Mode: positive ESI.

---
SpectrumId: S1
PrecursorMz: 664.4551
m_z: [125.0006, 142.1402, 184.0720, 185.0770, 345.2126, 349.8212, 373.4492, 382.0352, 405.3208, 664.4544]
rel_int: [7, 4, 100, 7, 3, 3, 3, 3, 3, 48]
assignment: ["C2H6O4P+", null, "C5H15NO4P+", null, null, null, null, null, null, "C34H67NO9P+ (precursor)"]
-> Ion C34H67NO9P+, likely [M+H]+ of C34H66NO9P; structure open. A better scan would help confirm this. Retention time: 9.9 min.

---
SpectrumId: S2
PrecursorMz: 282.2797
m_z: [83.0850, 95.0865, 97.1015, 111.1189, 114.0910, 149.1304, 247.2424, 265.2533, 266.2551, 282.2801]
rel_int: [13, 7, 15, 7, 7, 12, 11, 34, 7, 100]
assignment: ["C6H11+", "C7H11+", "C7H13+", null, "C6H12NO+", null, "C18H31+ (H2O + NH3 lost)", "C18H33O+ (NH3 lost)", null, "C18H36NO+ (precursor)"]
-> A weak lead: FA 18:1 amide, C18H35NO, [M+H]+. Retention time: 9.9 min.

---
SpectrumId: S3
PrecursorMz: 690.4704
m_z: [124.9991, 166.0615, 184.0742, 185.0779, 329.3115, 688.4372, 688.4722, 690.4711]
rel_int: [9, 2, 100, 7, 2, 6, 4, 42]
assignment: ["C2H6O4P+", null, "C5H15NO4P+", null, null, null, null, "C36H69NO9P+ (precursor)"]
-> Ion formula C36H69NO9P+; adduct and structure open. Class: Glycerophospholipids. A better scan would help confirm this. Retention time: 9.9 min.

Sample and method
Sample origin: Homo sapiens
Mass spectrometer: maXis 4G
Study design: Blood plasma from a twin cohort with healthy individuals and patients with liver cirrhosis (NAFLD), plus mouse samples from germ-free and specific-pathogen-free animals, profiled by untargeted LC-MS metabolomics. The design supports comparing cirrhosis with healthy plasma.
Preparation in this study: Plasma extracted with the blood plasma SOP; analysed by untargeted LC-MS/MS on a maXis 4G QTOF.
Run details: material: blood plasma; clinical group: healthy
Data set: Nobel twin study blood plasma
Tags: blood, serum, twins, NAFLD, Cirrhosis
